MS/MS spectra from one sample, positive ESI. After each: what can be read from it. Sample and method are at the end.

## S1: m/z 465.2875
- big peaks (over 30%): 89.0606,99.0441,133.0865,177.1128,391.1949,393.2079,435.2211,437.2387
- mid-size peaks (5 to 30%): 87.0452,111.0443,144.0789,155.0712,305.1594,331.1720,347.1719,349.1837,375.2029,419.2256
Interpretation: By mass alone: 89.0606 C4H9O2+, 87.0452 C4H7O2+. Possible markers: 89.0606 (polyethylene glycol unit). It comes off at 3.7 min.

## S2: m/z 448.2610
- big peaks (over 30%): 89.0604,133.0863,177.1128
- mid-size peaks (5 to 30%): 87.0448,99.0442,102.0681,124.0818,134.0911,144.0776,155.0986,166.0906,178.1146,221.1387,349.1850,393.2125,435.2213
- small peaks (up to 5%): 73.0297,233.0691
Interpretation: By mass alone: 89.0604 C4H9O2+, 87.0448 C4H7O2+. Possible markers: 89.0604 (polyethylene glycol unit). It comes off at 3.8 min.

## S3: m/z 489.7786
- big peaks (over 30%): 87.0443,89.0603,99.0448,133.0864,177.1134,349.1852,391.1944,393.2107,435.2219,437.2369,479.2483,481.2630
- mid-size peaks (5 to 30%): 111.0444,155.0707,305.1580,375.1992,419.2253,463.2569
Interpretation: By mass alone: 89.0603 C4H9O2+, 87.0443 C4H7O2+. Possible markers: 89.0603 (polyethylene glycol unit). It comes off at 3.8 min.

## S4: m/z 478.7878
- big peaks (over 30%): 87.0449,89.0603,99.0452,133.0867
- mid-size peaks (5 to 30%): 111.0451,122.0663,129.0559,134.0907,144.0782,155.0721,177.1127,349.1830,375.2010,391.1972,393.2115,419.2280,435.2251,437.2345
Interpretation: By mass alone: 99.0452 C5H7O2+, 89.0603 C4H9O2+, 87.0449 C4H7O2+. Possible markers: 89.0603 (polyethylene glycol unit). It comes off at 3.8 min.

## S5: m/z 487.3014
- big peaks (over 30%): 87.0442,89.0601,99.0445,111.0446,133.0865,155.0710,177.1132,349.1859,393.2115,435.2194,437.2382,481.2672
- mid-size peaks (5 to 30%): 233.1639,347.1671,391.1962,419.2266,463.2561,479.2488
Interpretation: By mass alone: 89.0601 C4H9O2+, 87.0442 C4H7O2+. Possible markers: 89.0601 (polyethylene glycol unit). It comes off at 3.8 min.

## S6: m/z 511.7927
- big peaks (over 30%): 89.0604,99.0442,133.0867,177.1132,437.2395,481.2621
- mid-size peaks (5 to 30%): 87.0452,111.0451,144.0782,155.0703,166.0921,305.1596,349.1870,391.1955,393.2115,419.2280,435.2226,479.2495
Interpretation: By mass alone: 89.0604 C4H9O2+, 87.0452 C4H7O2+. Possible markers: 89.0604 (polyethylene glycol unit). It comes off at 3.8 min.

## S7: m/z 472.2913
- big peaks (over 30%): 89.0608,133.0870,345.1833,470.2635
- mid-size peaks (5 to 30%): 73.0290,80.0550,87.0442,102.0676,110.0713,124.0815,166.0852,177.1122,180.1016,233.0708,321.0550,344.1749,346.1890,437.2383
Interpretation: By mass alone: 89.0608 C4H9O2+, 87.0442 C4H7O2+, 73.0290 C3H5O2+. Possible markers: 89.0608 (polyethylene glycol unit). It comes off at 3.9 min.

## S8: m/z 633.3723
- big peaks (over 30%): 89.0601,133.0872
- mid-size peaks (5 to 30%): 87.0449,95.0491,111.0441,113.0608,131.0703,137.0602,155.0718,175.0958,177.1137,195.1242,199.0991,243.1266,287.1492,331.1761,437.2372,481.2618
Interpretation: By mass alone: 89.0601 C4H9O2+, 87.0449 C4H7O2+. Possible markers: 89.0601 (polyethylene glycol unit). It comes off at 3.9 min.

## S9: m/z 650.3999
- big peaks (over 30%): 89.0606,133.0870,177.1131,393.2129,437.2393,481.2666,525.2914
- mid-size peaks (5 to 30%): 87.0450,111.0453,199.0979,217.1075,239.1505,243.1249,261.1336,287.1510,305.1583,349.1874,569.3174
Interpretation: By mass alone: 111.0453 C6H7O2+, 89.0606 C4H9O2+, 87.0450 C4H7O2+. Possible markers: 89.0606 (polyethylene glycol unit). It comes off at 3.9 min.

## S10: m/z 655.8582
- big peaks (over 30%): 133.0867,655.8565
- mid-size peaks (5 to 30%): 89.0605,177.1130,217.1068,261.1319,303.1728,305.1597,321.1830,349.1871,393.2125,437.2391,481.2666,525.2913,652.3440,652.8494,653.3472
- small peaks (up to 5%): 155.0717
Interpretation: By mass alone: 89.0605 C4H9O2+. Possible markers: 89.0605 (polyethylene glycol unit). It comes off at 3.9 min.

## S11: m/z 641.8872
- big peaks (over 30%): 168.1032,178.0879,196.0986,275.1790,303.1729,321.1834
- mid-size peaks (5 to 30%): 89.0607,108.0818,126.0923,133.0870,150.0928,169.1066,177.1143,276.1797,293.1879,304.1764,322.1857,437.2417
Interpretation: By mass alone: 150.0928 C9H12NO+, 108.0818 C7H10N+, 89.0607 C4H9O2+. Possible markers: 89.0607 (polyethylene glycol unit). It comes off at 3.9 min.

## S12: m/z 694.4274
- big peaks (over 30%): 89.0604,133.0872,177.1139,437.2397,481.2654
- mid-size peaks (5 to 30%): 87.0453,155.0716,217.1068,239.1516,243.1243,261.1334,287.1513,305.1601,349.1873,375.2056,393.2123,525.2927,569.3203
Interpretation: By mass alone: 89.0604 C4H9O2+, 87.0453 C4H7O2+. Possible markers: 89.0604 (polyethylene glycol unit). It comes off at 4.0 min.

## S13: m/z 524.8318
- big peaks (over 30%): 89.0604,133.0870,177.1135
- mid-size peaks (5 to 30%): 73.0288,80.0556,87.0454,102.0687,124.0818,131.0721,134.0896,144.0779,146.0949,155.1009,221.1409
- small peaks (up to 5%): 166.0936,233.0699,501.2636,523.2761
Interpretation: By mass alone: 89.0604 C4H9O2+, 87.0454 C4H7O2+, 73.0288 C3H5O2+. Possible markers: 89.0604 (polyethylene glycol unit). It comes off at 4.0 min.

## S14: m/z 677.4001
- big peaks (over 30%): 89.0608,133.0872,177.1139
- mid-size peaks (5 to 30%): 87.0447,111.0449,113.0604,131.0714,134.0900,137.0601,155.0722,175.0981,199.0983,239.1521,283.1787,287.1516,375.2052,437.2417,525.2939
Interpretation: By mass alone: 89.0608 C4H9O2+, 87.0447 C4H7O2+. Possible markers: 89.0608 (polyethylene glycol unit). It comes off at 4.0 min.

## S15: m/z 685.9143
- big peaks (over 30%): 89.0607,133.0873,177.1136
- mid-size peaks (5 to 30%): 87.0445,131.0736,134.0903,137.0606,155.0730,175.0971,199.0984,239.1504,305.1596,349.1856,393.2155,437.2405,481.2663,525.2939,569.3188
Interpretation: By mass alone: 89.0607 C4H9O2+, 87.0445 C4H7O2+. Possible markers: 89.0607 (polyethylene glycol unit). It comes off at 4.0 min.

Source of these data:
Sample origin: Homo sapiens
Acquired on: maXis
Study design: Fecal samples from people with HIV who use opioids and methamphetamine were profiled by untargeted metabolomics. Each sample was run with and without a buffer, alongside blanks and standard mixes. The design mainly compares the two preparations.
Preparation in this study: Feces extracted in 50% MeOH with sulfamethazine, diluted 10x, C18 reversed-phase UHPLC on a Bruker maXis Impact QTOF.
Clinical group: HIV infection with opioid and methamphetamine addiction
Extract: 50% methanol
Method: C18 RP-UHPLC, Bruker maXis Impact
Treatment: with buffer
Material: feces
Dataset: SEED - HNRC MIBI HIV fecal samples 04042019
Keywords: CMI, SEED, HIV, fecal, Human
